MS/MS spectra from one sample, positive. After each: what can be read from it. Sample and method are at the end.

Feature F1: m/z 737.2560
81.0701: 413 [C6H9+] / 93.0699: 287 [C7H9+] / 95.0491: 305 [C6H7O+] / 95.0858: 440 [C7H11+] / 107.0857: 419 [C8H11+] / 109.1012: 348 [C8H13+] / 119.0857: 297 [C9H11+] / 121.1012: 285 / 133.1015: 301 / 137.0598: 763 [C8H9O2+] / 145.1015: 286 / 147.1167: 277 / 167.1069: 265 [C10H15O2+] / 737.2576: 999 [precursor]
Identity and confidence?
C40H42NaO12+; most likely C40H42O12 as [M+Na]+. No structure assigned. Another ion of the same compound would help confirm this. Confidence 0.80. Observed at 210 s.

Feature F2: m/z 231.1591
57.0704: 129 [C4H9+] / 69.0702: 309 [C5H9+] / 81.0702: 212 [C6H9+] / 93.0699: 204 [C7H9+] / 95.0856: 176 [C7H11+] / 97.0649: 231 [C6H9O+] / 107.0856: 215 [C8H11+] / 121.1012: 160 / 135.1170: 999 [C10H15+ loss of C2H8O4] / 145.1015: 185 / 153.1276: 596 [C10H17O+ loss of C2H6O3] / 163.1118: 171 [C11H15O+ loss of CH8O3] / 171.1170: 161 / 231.1593: 330 [precursor]
What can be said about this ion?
[M+H]+ of C12H22O4; a weak lead is 11-methoxy-11-oxoundecanoic acid, COC(=O)CCCCCCCCCC(=O)O or something close to it. Confidence 0.51. Observed at 212 s.
Ranked candidates for C12H22O4 [M+H]+: 11-methoxy-11-oxoundecanoic acid, COC(=O)CCCCCCCCCC(=O)O 22%; Dodecanedioic acid, O=C(O)CCCCCCCCCCC(=O)O 13%; not listed 65%

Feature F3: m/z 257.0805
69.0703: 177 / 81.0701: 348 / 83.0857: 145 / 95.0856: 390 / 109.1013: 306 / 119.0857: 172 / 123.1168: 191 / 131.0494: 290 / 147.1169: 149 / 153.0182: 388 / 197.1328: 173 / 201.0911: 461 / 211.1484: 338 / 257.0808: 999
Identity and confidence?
Best ion formula, uncertain: C15H13O4+. Observed at 213 s.

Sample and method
Source given for the study: environmental samples
Instrument: Q Exactive
Preparation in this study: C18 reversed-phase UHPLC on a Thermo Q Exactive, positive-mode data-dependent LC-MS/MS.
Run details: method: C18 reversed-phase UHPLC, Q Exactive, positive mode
Data set: EMP 500 Metabolomics
